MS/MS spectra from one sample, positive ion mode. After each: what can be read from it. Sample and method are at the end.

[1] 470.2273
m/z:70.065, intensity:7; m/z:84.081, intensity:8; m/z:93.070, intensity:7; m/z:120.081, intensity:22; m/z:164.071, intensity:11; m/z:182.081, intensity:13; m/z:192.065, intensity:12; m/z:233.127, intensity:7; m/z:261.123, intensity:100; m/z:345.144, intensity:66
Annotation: Tentative composition C25H32N3O6+. Confidence 0.59. Elutes at 4.0 min.
Assigned peaks: 70.065 = C4H8N+; 84.081 = C5H10N+; 93.070 = C7H9+; 120.081 = C8H10N+; 164.071 = C9H10NO2+; 182.081 = C9H12NO3+; 192.065 = C10H10NO3+; 233.127 = C13H17N2O2+; 261.123 = C14H17N2O3+; 345.144 = C18H21N2O5+ (C7H11NO lost)

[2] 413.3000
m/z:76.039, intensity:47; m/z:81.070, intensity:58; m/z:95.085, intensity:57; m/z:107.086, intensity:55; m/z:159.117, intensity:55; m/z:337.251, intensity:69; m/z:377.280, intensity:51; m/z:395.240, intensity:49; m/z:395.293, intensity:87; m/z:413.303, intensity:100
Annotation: Neutral losses: 2 H2O to 377.280. By mass alone: 159.117 C12H15+, 107.086 C8H11+, 95.085 C7H11+, 81.070 C6H9+, 76.039 C2H6NO2+. No confident formula. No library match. Elutes at 4.0 min.

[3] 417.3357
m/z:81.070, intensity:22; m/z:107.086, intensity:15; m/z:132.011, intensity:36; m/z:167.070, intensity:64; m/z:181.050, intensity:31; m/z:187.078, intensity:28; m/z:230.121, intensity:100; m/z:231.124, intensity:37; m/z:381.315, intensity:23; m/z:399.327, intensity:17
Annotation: Ion formula C27H45O3+; adduct and structure open. Confidence 0.98. Elutes at 4.5 min.
Assigned peaks: 81.070 = C6H9+; 107.086 = C8H11+; 167.070 = C9H11O3+; 381.315 = C27H41O+ (2 H2O lost); 399.327 = C27H43O2+ (H2O lost)

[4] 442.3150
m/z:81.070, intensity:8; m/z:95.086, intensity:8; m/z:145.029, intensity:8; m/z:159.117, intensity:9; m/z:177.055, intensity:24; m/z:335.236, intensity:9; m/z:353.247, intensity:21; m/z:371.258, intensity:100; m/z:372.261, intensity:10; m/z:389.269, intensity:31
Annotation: [M+NH4]+ of C24H40O6; a weak lead is alpha-Phocaecholic acid, CC(CC(O)C(=O)O)C1CCC2C3C(O)CC4CC(O)CCC4(C)C3CC(O)C12C or something close to it. Confidence 0.51. Elutes at 4.3 min.
Assigned peaks: 81.070 = C6H9+; 95.086 = C7H11+; 145.029 = C9H5O2+; 159.117 = C12H15+; 177.055 = C10H9O3+; 353.247 = C24H33O2+ (H11NO4 lost); 371.258 = C24H35O3+ (H9NO3 lost); 389.269 = C24H37O4+ (2 H2O + NH3 lost)
Chance of each structure for C24H40O6 [M+NH4]+: alpha-Phocaecholic acid, CC(CC(O)C(=O)O)C1CCC2C3C(O)CC4CC(O)CCC4(C)C3CC(O)C12C (0.29); CC(CC(O)C(=O)O)C1CC(O)C2C3C(O)CC4CC(O)CCC4(C)C3CCC12C (0.11); 1b,3a,7b-Trihydroxy-5b-cholanoic acid, CC12CCC3C(C(O)CC4CC(O)CC(O)C43C)C1CCC2C(O)CCCC(=O)O (0.08); CC(CCC(=O)O)C1CCC2C3C(O)CC4CC(O)CCC4(CO)C3CC(O)C12C (0.04); CC(CCC(=O)O)C1(O)CCC2C3C(O)CC4CC(O)CCC4(C)C3CC(O)C21C (0.03); something else (0.45)

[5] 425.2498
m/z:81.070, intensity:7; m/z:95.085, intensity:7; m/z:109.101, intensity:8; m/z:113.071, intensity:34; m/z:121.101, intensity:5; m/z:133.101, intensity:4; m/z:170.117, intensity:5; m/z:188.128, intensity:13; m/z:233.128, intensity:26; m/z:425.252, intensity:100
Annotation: By mass alone: 170.117 C9H16NO2+, 133.101 C10H13+, 121.101 C9H13+, 113.071 C5H9N2O+, 109.101 C8H13+, 95.085 C7H11+, 81.070 C6H9+. Candidate ion formulas, none certain: C19H33N6O5+ 0.28. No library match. Elutes at 4.1 min.

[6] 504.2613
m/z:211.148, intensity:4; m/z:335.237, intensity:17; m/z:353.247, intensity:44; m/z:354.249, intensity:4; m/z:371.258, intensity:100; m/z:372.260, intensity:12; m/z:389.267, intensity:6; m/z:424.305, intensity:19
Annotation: Ion C24H42NO8S+, likely [M+NH4]+ of C24H38O8S; structure open. Elutes at 4.2 min.

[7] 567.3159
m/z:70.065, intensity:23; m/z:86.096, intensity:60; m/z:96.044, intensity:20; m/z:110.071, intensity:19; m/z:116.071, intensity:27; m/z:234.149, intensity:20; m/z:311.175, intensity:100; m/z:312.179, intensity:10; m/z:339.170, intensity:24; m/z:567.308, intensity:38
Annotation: By mass alone: 116.071 C5H10NO2+, 110.071 C5H8N3+, 96.044 C5H6NO+, 86.096 C5H12N+, 70.065 C4H8N+. No confident formula. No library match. Elutes at 4.0 min.

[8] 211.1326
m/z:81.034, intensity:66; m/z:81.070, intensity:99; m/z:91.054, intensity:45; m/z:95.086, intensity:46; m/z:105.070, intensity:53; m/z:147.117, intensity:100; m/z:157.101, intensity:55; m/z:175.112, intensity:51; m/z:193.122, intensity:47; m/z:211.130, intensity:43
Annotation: Tentatively the lipid FA 12:2;O2 (C12H20O4, [M+H-H2O]+). Confidence 0.56. Elutes at 4.1 min.
Assigned peaks: 81.034 = C5H5O+ (C7H14O2 lost); 81.070 = C6H9+ (C6H10O3 lost); 91.054 = C7H7+ (C5H12O3 lost); 95.086 = C7H11+ (C5H8O3 lost); 105.070 = C8H9+ (C4H10O3 lost); 147.117 = C11H15+ (CH2O2 + H2O lost); 157.101 = C12H13+ (3 H2O lost); 175.112 = C12H15O+ (2 H2O lost); 193.122 = C12H17O2+ (H2O lost)

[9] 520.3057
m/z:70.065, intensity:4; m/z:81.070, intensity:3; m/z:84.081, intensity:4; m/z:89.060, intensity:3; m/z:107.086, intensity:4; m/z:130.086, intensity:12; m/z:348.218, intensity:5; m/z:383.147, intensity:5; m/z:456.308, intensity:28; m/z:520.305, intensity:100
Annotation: Ion C27H47NNaO5S+, likely [M+Na]+ of C27H47NO5S; structure open. Another ion of the same compound would help confirm this. Confidence 0.84. Elutes at 4.4 min.
Assigned peaks: 70.065 = C4H8N+; 81.070 = C6H9+; 84.081 = C5H10N+; 107.086 = C8H11+; 130.086 = C6H12NO2+; 348.218 = C20H30NO4+ (C7H17NaOS lost); 456.308 = C26H43NNaO4+ (CH4OS lost); 520.305 = C27H47NNaO5S+ precursor

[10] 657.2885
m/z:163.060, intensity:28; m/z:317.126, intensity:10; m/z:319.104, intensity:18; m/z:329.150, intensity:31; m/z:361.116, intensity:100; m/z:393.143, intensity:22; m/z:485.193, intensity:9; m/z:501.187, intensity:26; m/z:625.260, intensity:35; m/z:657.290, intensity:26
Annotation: Ion C34H42N4NaO8+, likely [M+Na]+ of C34H42N4O8; structure open. Confidence 0.85. Elutes at 4.0 min.
Assigned peaks: 163.060 = C6H11O5+; 317.126 = C18H18N2NaO2+; 329.150 = C18H21N2O4+; 361.116 = C19H18N2NaO4+; 393.143 = C20H22N2NaO5+; 501.187 = C28H30NaO7+ (C6H12N4O lost); 657.290 = C34H42N4NaO8+ precursor

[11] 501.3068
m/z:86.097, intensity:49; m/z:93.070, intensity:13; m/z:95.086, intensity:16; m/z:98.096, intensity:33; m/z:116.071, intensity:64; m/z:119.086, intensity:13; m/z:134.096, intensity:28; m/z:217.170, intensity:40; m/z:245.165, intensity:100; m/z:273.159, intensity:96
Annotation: By mass alone: 134.096 C9H12N+, 119.086 C9H11+, 116.071 C5H10NO2+, 98.096 C6H12N+, 95.086 C7H11+, 93.070 C7H9+, 86.097 C5H12N+. Candidate ion formulas, none certain: C27H41N4O5+ 0.15. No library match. Elutes at 4.0 min.

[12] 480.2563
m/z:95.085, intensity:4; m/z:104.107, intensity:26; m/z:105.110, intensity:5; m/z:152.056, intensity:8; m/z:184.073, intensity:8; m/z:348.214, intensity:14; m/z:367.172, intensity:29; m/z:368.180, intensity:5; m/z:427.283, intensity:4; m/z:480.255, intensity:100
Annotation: Neutral losses: C5H8O4 to 348.214. By mass alone: 104.107 C5H14NO+, 95.085 C7H11+. Candidate ion formulas, none certain: C23H39NNaO8+ 0.14. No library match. Elutes at 4.2 min.

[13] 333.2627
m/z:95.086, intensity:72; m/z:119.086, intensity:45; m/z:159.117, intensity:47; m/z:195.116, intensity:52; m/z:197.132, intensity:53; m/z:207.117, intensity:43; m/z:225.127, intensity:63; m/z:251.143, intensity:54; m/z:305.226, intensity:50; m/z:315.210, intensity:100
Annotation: Tentative composition C18H37O5+. Another ion of the same compound would help confirm this. Elutes at 4.4 min.

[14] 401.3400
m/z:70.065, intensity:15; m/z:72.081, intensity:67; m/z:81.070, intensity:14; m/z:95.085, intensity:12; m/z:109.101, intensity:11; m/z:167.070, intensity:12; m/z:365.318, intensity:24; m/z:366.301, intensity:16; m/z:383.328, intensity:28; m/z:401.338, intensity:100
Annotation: By mass alone: 109.101 C8H13+, 95.085 C7H11+, 81.070 C6H9+, 72.081 C4H10N+, 70.065 C4H8N+. No confident formula. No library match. Elutes at 4.1 min.

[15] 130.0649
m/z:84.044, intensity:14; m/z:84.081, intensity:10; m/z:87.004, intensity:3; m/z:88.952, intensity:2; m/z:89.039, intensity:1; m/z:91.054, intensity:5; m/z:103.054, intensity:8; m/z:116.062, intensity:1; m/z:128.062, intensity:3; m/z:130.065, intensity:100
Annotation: Tentative composition C9H8N+. Elutes at 4.0 min.

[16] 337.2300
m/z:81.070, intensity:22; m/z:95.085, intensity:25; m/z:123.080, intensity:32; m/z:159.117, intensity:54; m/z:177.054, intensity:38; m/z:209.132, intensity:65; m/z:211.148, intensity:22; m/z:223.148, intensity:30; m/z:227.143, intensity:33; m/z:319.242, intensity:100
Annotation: By mass alone: 159.117 C12H15+, 123.080 C8H11O+, 95.085 C7H11+, 81.070 C6H9+. No confident formula. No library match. Elutes at 4.5 min.

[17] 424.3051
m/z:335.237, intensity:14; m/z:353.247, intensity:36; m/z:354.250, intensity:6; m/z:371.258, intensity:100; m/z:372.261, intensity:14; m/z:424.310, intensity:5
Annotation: [M+NH4]+ of C24H38O5; probably 3-Dehydrocholic acid, CC(CCC(=O)O)C1CCC2C3C(O)CC4CC(=O)CCC4(C)C3CC(O)C12C or a near isomer. Likely class: Steroids and steroid derivatives. Confidence 0.88. Elutes at 4.2 min.
Assigned peaks: 335.237 = C24H31O+ (H11NO4 lost); 353.247 = C24H33O2+ (H9NO3 lost); 371.258 = C24H35O3+ (2 H2O + NH3 lost); 424.310 = C24H42NO5+ precursor
Chance of each structure for C24H38O5 [M+NH4]+: 3-Dehydrocholic acid, CC(CCC(=O)O)C1CCC2C3C(O)CC4CC(=O)CCC4(C)C3CC(O)C12C (0.39); something else (0.61)

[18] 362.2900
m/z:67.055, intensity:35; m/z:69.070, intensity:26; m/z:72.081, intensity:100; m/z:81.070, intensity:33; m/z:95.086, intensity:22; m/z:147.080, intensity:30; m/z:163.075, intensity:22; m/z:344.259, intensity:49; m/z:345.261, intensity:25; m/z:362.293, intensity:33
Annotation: By mass alone: 95.086 C7H11+, 81.070 C6H9+, 72.081 C4H10N+, 69.070 C5H9+, 67.055 C5H7+. No confident formula. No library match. Elutes at 4.6 min.

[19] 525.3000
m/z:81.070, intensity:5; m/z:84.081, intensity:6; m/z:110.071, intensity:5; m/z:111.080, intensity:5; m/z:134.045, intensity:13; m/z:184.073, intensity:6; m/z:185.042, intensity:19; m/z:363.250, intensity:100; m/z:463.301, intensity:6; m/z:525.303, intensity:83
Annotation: By mass alone: 111.080 C7H11O+, 84.081 C5H10N+, 81.070 C6H9+. No confident formula. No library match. Elutes at 4.1 min.

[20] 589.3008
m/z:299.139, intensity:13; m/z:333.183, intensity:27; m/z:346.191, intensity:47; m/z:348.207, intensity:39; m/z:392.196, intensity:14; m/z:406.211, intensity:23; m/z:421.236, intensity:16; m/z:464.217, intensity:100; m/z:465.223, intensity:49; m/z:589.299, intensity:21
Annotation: Ion C33H41N4O6+, likely [M+H]+ of C33H40N4O6; structure open. Confidence 0.84. Elutes at 4.4 min.
Assigned peaks: 299.139 = C17H19N2O3+; 333.183 = C21H23N3O+•; 346.191 = C22H24N3O+; 348.207 = C22H26N3O+; 392.196 = C23H26N3O3+ (C10H15NO3 lost); 406.211 = C21H30N2O6+•; 464.217 = C26H30N3O5+ (C7H11NO lost); 589.299 = C33H41N4O6+ precursor
Chance of each structure for C33H40N4O6 [M+H]+: CC=C1C(=CC2=NC(=Cc3[nH]c(CC4NC(=O)C(CC)=C4C)c(C)c3CCC(=O)O)C(CCC(=O)O)=C2C)NC(=O)C1C (in silico) (0.10); something else (0.90)

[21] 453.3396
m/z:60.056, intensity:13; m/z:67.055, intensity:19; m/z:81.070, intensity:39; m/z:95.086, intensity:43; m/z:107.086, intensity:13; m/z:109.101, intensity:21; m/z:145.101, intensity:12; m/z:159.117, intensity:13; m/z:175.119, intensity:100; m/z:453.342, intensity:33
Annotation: By mass alone: 159.117 C12H15+, 145.101 C11H13+, 109.101 C8H13+, 107.086 C8H11+, 95.086 C7H11+, 81.070 C6H9+, 67.055 C5H7+. No confident formula. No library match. Elutes at 4.4 min.

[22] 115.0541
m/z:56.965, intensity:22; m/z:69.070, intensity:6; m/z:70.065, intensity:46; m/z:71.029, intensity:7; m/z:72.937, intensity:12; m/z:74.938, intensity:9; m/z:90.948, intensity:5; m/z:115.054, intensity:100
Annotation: No confident formula. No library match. Elutes at 4.1 min.

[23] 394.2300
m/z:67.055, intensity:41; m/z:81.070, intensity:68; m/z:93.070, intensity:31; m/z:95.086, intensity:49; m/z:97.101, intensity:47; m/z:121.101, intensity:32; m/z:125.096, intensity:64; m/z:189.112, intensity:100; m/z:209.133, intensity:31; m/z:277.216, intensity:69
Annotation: By mass alone: 125.096 C8H13O+, 121.101 C9H13+, 97.101 C7H13+, 95.086 C7H11+, 93.070 C7H9+, 81.070 C6H9+, 67.055 C5H7+. No confident formula. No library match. Elutes at 4.4 min.

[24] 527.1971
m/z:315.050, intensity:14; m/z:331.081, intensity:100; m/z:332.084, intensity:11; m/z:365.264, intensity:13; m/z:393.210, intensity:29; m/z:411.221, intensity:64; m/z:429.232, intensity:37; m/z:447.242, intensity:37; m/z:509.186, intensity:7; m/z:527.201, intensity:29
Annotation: Neutral losses: SO3 to 447.242. Candidate ion formulas, none certain: C25H36ClN2O6S+ 0.10. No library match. Elutes at 4.3 min.

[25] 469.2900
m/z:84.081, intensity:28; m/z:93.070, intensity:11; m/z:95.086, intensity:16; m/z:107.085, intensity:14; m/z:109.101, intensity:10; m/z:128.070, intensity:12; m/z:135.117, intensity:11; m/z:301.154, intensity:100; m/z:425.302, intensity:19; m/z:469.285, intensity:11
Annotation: Neutral losses: CO2 to 425.302. By mass alone: 135.117 C10H15+, 128.070 C6H10NO2+, 109.101 C8H13+, 107.085 C8H11+, 95.086 C7H11+, 93.070 C7H9+, 84.081 C5H10N+. No confident formula. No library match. Elutes at 4.2 min.

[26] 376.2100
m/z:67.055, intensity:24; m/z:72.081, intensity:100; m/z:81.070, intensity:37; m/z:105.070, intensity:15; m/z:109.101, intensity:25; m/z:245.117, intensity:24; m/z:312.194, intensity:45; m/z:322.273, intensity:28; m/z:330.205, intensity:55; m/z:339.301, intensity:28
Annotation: Neutral losses: CH2O2 to 330.205, CH2O2 + H2O to 312.194. By mass alone: 109.101 C8H13+, 105.070 C8H9+, 81.070 C6H9+, 72.081 C4H10N+, 67.055 C5H7+. No confident formula. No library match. Elutes at 4.1 min.

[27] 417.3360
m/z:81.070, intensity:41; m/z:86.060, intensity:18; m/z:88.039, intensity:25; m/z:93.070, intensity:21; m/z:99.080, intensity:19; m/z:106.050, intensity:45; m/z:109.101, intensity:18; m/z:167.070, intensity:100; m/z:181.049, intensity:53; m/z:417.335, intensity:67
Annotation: Tentative composition C27H45O3+. Confidence 0.53. Elutes at 4.0 min.
Assigned peaks: 81.070 = C6H9+; 93.070 = C7H9+; 99.080 = C6H11O+; 109.101 = C8H13+; 167.070 = C9H11O3+; 417.335 = C27H45O3+ precursor

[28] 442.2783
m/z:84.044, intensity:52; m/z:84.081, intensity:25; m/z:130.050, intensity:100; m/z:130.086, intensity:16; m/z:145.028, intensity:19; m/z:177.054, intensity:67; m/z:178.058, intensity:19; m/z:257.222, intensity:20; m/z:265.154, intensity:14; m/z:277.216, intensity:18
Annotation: Tentative composition C23H40NO7+. Confidence 0.56. Elutes at 4.1 min.
Assigned peaks: 84.044 = C4H6NO+; 84.081 = C5H10N+; 130.050 = C5H8NO3+; 130.086 = C6H12NO2+; 145.028 = C9H5O2+; 177.054 = C10H9O3+; 277.216 = C18H29O2+ (C5H11NO5 lost)

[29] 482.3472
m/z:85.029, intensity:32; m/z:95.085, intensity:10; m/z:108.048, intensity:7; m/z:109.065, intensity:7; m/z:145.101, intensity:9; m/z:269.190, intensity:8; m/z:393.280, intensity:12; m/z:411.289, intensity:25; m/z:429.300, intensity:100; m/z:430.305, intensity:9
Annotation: Ion C27H48NO6+, likely [M+NH4]+ of C27H44O6; structure open. Confidence 0.74. Elutes at 4.3 min.
Assigned peaks: 85.029 = C4H5O2+; 95.085 = C7H11+; 109.065 = C7H9O+; 145.101 = C11H13+; 393.280 = C27H37O2+ (H11NO4 lost); 411.289 = C27H39O3+ (H9NO3 lost); 429.300 = C27H41O4+ (2 H2O + NH3 lost)

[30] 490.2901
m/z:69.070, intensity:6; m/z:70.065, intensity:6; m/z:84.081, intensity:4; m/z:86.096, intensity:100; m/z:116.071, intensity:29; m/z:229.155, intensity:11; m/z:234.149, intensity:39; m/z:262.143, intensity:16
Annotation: Tentative composition C26H40N3O6+. Likely class: Carboxylic acids and derivatives. Confidence 0.86. Elutes at 4.6 min.
Assigned peaks: 69.070 = C5H9+; 70.065 = C4H8N+; 84.081 = C5H10N+; 86.096 = C5H12N+; 116.071 = C5H10NO2+; 229.155 = C11H21N2O3+; 234.149 = C14H20NO2+; 262.143 = C15H20NO3+

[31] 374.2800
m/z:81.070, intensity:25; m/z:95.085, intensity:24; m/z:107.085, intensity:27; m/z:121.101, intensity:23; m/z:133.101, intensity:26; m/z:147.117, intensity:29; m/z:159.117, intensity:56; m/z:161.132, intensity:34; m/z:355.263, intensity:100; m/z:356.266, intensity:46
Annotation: By mass alone: 161.132 C12H17+, 159.117 C12H15+, 147.117 C11H15+, 133.101 C10H13+, 121.101 C9H13+, 107.085 C8H11+, 95.085 C7H11+, 81.070 C6H9+. No confident formula. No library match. Elutes at 4.1 min.

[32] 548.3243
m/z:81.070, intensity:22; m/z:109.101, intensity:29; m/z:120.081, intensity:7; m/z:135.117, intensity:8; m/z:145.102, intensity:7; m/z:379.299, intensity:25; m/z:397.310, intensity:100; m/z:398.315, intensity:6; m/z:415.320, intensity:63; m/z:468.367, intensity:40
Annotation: Ion formula C27H50NO8S+; adduct and structure open. Elutes at 4.3 min.

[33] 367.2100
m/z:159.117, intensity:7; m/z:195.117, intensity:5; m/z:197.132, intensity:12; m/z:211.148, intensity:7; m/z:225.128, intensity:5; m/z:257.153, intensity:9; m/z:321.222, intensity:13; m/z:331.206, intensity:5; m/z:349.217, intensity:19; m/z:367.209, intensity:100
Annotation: By mass alone: 159.117 C12H15+. No confident formula. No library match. Elutes at 4.5 min.

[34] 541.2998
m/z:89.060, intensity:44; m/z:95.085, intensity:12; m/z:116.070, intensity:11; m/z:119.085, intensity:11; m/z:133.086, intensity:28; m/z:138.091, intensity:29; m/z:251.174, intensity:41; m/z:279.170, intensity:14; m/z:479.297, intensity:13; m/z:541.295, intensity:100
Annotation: By mass alone: 138.091 C8H12NO+, 133.086 C6H13O3+, 119.085 C9H11+, 116.070 C5H10NO2+, 95.085 C7H11+, 89.060 C4H9O2+. No confident formula. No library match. Elutes at 4.3 min.

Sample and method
Sample origin: Homo sapiens
Mass spectrometer: Q Exactive
Preparation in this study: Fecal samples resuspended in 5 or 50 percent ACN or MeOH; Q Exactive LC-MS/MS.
Sample: material: feces; extract: 5% methanol
Study: Fecal characterization test dataset
Keywords: feces
